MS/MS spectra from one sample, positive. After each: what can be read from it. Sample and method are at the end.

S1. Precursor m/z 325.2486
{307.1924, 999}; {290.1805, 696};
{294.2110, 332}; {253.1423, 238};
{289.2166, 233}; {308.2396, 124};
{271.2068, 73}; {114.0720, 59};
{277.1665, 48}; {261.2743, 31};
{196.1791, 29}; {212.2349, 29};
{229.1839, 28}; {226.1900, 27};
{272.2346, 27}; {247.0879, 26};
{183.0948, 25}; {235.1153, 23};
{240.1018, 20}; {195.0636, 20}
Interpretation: Best ion formula, uncertain: C18H33N2O3+. A better scan would help confirm this. Much of the strong signal is not assigned to this ion. Eluted at 893 s.

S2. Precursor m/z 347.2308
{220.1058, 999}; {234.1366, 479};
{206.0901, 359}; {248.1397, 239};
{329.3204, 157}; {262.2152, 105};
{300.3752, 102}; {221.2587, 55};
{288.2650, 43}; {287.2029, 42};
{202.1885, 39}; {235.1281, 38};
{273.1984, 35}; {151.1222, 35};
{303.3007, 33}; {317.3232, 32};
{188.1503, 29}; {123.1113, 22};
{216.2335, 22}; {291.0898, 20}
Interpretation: Best ion formula, uncertain: C18H32N2NaO3+. Another ion of the same compound would help confirm this. Eluted at 894 s.

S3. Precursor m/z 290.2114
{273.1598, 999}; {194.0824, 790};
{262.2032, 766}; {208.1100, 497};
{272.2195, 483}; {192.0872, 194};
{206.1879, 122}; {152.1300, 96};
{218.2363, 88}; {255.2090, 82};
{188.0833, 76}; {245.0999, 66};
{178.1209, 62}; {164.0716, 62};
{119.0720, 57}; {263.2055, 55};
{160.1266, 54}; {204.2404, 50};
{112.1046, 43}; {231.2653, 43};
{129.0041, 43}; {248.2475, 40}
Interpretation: Best ion formula, uncertain: C18H28NO2+. Much of the strong signal is not assigned to this ion. Eluted at 897 s.

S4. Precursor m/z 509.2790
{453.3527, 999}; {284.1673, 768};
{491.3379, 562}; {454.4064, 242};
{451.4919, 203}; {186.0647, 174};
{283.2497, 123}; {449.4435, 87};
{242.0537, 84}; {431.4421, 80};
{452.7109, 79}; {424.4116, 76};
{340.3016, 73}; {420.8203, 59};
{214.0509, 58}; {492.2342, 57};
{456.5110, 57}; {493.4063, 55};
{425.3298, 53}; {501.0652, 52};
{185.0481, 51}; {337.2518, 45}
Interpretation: Ion formula C29H43NaO4P+; adduct and structure open. Another ion of the same compound would help confirm this. Eluted at 898 s.

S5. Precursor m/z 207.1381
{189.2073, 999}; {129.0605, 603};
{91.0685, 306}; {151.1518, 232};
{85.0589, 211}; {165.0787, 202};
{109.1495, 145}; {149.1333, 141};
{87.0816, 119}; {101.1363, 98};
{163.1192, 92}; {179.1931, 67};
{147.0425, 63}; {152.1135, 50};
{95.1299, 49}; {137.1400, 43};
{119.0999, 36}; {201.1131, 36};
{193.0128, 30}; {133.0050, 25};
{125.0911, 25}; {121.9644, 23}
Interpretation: Ion formula C13H19O2+; adduct and structure open. A better scan would help confirm this. Much of the strong signal is not assigned to this ion. Eluted at 900 s.

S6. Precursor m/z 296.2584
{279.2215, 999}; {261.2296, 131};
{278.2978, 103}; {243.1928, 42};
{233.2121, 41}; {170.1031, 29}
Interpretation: Best ion formula, uncertain: C18H34NO2+. Eluted at 901 s.

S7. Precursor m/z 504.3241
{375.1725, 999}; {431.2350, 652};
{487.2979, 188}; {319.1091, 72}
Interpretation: Best ion formula, uncertain: C29H47NO4P+. Confidence 0.59. Eluted at 901 s.
Peaks: 319.1091 = C17H20O4P+; 375.1725 = C21H28O4P+; 431.2350 = C25H36O4P+; 487.2979 = C29H44O4P+
Candidates for C29H43O4P [M+NH4]+, with the chance of each: 47% CC(C)(C)c1cc2c(c(C(C)(C)C)c1)OP(=O)(O)Oc1c(cc(C(C)(C)C)cc1C(C)(C)C)C2; 53% something else

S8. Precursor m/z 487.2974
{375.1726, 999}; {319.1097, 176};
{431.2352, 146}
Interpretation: Tentatively CC(C)(C)c1cc2c(c(C(C)(C)C)c1)OP(=O)(O)Oc1c(cc(C(C)(C)C)cc1C(C)(C)C)C2 (C29H43O4P, [M+H]+). Class: Organic phosphoric acids and derivatives. Confidence 0.54. Eluted at 908 s.
Peaks: 319.1097 = C17H20O4P+; 375.1726 = C21H28O4P+; 431.2352 = C25H36O4P+
Candidates for C29H43O4P [M+H]+, with the chance of each: 54% CC(C)(C)c1cc2c(c(C(C)(C)C)c1)OP(=O)(O)Oc1c(cc(C(C)(C)C)cc1C(C)(C)C)C2; 4% CC(C)(C)c1ccc2c(C(C)(C)C)c1Cc1c(C(C)(C)C)ccc(c1C(C)(C)C)OP(=O)(O)O2; 4% COP1(=O)Oc2c(cc(C(C)(C)C)cc2C(C)(C)C)-c2cc(C(C)(C)C)cc(C(C)(C)C)c2O1; 4% CC(C)(C)c1cc2c(c(C(C)(C)C)c1)Cc1c(cc(C(C)(C)C)cc1C(C)(C)C)OP(=O)(O)O2; 34% something else

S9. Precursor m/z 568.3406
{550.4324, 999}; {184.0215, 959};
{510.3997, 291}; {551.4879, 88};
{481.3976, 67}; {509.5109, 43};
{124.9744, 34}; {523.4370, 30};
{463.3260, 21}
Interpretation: Best ion formula, uncertain: C30H51NO7P+. A better scan would help confirm this. Much of the strong signal is not assigned to this ion. Eluted at 916 s.

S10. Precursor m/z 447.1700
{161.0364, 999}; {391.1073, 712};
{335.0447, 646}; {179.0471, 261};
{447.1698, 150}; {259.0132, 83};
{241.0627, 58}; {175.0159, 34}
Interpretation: Neutral losses: C4H8 to 391.1073. Ranked ion formulas (unconfirmed): C20H33O7P2+ 0.39; C25H29NaO4P+ 0.10. Eluted at 918 s.

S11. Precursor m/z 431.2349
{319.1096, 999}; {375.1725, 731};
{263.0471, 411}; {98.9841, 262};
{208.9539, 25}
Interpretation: Neutral losses: C4H8 to 375.1725. Ranked ion formulas (unconfirmed): C25H36O4P+ 0.40. Eluted at 921 s.

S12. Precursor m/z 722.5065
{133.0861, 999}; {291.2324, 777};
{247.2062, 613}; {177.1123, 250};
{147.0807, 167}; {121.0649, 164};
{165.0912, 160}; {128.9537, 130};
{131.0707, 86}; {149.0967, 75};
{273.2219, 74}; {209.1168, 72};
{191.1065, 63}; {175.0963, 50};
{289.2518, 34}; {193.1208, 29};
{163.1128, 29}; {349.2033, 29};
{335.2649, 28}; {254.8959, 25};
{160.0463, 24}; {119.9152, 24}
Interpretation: [M+NH4]+ of C37H68O12; a weak lead is CCCCCCCCCc1ccc(OCCOCCOCCOCCOCCOCCOCCOCCOCCOCCOCCO)cc1 or something close to it. Confidence 0.53. Eluted at 922 s.
Peaks: 121.0649 = C8H9O+; 131.0707 = C6H11O3+; 133.0861 = C6H13O3+; 147.0807 = C10H11O+; 149.0967 = C10H13O+; 165.0912 = C10H13O2+; 175.0963 = C8H15O4+; 177.1123 = C8H17O4+; 191.1065 = C12H15O2+; 209.1168 = C12H17O3+; 247.2062 = C17H27O+; 273.2219 = C19H29O+; 291.2324 = C19H31O2+
Candidates for C37H68O12 [M+NH4]+, with the chance of each: 39% CCCCCCCCCc1ccc(OCCOCCOCCOCCOCCOCCOCCOCCOCCOCCOCCO)cc1; 5% CCCCCCC(C)(C)c1ccc(OCCOCCOCCOCCOCCOCCOCCOCCOCCOCCOCCO)cc1; 5% CCC(C)CCC(CC)c1ccc(OCCOCCOCCOCCOCCOCCOCCOCCOCCOCCOCCO)cc1; 4% CCCCCC(C)(CC)c1ccc(OCCOCCOCCOCCOCCOCCOCCOCCOCCOCCOCCO)cc1; 47% something else

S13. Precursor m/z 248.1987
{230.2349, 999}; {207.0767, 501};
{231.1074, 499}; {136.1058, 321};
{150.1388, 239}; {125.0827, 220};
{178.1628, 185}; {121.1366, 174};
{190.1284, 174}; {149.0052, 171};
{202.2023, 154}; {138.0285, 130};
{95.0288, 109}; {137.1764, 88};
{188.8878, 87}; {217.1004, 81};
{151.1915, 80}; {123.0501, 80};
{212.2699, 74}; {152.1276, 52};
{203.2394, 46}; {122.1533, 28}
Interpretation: Ion formula C14H27NNaO+; adduct and structure open. Another ion of the same compound would help confirm this. Eluted at 926 s.

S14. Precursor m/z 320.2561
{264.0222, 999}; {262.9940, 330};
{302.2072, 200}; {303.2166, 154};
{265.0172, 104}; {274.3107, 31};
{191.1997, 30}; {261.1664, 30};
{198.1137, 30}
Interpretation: Ion formula C18H35NNaO2+; adduct and structure open. Another ion of the same compound would help confirm this. Eluted at 927 s.

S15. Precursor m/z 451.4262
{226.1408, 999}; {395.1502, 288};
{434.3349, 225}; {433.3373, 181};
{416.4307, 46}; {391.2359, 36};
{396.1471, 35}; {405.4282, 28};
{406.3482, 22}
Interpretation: Best ion formula, uncertain: C28H55N2O2+. Another ion of the same compound would help confirm this. Much of the strong signal is not assigned to this ion. Eluted at 929 s.

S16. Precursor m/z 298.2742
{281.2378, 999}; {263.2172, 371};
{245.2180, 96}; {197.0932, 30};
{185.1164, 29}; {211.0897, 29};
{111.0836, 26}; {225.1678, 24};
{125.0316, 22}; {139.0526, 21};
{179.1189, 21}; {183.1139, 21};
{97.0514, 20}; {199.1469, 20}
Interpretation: Best ion formula, uncertain: C18H36NO2+. A better scan would help confirm this. Much of the strong signal is not assigned to this ion. Eluted at 932 s.

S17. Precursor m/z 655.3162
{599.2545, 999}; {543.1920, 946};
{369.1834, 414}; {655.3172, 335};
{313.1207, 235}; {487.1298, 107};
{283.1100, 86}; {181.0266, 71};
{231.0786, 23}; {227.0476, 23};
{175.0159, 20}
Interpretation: Neutral losses: C4H8 to 599.2545. Ranked ion formulas (unconfirmed): C33H53O9P2+ 0.28. Eluted at 932 s.

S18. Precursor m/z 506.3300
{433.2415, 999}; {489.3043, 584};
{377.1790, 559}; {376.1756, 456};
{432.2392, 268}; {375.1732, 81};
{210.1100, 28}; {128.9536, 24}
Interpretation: Neutral losses: NH3 to 489.3043. Ranked ion formulas (unconfirmed): C23H49NNaO9+ 0.12. Eluted at 935 s.

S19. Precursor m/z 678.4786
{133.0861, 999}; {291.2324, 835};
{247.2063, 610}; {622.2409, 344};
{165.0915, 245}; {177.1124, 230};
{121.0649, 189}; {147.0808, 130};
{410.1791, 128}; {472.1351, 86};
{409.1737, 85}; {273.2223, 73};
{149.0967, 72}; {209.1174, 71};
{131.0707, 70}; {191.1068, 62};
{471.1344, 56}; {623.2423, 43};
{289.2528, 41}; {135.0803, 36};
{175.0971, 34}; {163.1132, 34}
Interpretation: [M+NH4]+ of C35H64O11; a weak lead is CCCCCCCCCc1ccc(OCCOCCOCCOCCOCCOCCOCCOCCOCCOCCO)cc1 or something close to it. Confidence 0.52. Eluted at 937 s.
Peaks: 121.0649 = C8H9O+; 131.0707 = C6H11O3+; 133.0861 = C6H13O3+; 147.0808 = C10H11O+; 149.0967 = C10H13O+; 165.0915 = C10H13O2+; 177.1124 = C8H17O4+; 191.1068 = C12H15O2+; 209.1174 = C12H17O3+; 247.2063 = C17H27O+; 273.2223 = C19H29O+; 289.2528 = C20H33O+; 291.2324 = C19H31O2+
Candidates for C35H64O11 [M+NH4]+, with the chance of each: 34% CCCCCCCCCc1ccc(OCCOCCOCCOCCOCCOCCOCCOCCOCCOCCO)cc1; 6% CC(C)CC(C)CC(C)c1ccc(OCCOCCOCCOCCOCCOCCOCCOCCOCCOCCO)cc1; 6% CCC(C)CCC(CC)c1ccc(OCCOCCOCCOCCOCCOCCOCCOCCOCCOCCO)cc1; 4% CCCCCCC(C)(C)c1ccc(OCCOCCOCCOCCOCCOCCOCCOCCOCCOCCO)cc1; 3% CC(C)CCCCCCc1ccc(OCCOCCOCCOCCOCCOCCOCCOCCOCCOCCO)cc1; 47% something else

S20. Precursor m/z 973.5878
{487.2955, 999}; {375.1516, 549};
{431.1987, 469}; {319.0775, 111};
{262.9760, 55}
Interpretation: Best ion formula, uncertain: C58H87O8P2+. A better scan would help confirm this. Confidence 0.82. Eluted at 941 s.
Peaks: 431.1987 = C24H32O5P+; 487.2955 = C22H49O7P2+

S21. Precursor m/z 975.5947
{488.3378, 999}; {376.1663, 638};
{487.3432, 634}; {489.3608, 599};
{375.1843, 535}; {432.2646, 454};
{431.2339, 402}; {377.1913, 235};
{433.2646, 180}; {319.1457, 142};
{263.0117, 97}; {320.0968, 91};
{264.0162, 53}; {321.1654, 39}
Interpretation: Best ion formula, uncertain: C58H87O8P2+. The selected precursor is its M+2 isotope peak. Confidence 0.54. Eluted at 944 s.

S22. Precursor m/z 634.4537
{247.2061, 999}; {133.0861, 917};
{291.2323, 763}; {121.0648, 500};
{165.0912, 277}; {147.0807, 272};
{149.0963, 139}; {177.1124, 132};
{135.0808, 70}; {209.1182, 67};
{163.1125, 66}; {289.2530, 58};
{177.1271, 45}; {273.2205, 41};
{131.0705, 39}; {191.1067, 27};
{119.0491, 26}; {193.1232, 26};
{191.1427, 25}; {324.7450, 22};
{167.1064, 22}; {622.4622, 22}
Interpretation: Tentatively Nonoxynol-9, CCCCCCCCCc1ccc(OCCOCCOCCOCCOCCOCCOCCOCCOCCO)cc1 (C33H60O10, [M+NH4]+). Confidence 0.51. Eluted at 958 s.
Peaks: 121.0648 = C8H9O+; 133.0861 = C6H13O3+; 135.0808 = C9H11O+; 147.0807 = C10H11O+; 149.0963 = C10H13O+; 163.1125 = C11H15O+; 165.0912 = C10H13O2+; 177.1124 = C8H17O4+; 177.1271 = C12H17O+; 209.1182 = C12H17O3+; 247.2061 = C17H27O+; 289.2530 = C20H33O+; 291.2323 = C19H31O2+
Candidates for C33H60O10 [M+NH4]+, with the chance of each: 51% Nonoxynol-9, CCCCCCCCCc1ccc(OCCOCCOCCOCCOCCOCCOCCOCCOCCO)cc1; 7% CCC(C)CCC(CC)c1ccc(OCCOCCOCCOCCOCCOCCOCCOCCOCCO)cc1; 6% CCC(C)CC(C)(CC)c1ccc(OCCOCCOCCOCCOCCOCCOCCOCCOCCO)cc1; 5% CCCCCCC(C)(C)c1ccc(OCCOCCOCCOCCOCCOCCOCCOCCOCCO)cc1; 31% something else

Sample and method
Species: Homo sapiens
Acquired on: LTQ Orbitrap Velos
Time: 24 hours
Method: lipidomics, positive mode
Material: Calu-3 2B4 cells
Treatment: MERS-CoV delta16 mutant infection
Title: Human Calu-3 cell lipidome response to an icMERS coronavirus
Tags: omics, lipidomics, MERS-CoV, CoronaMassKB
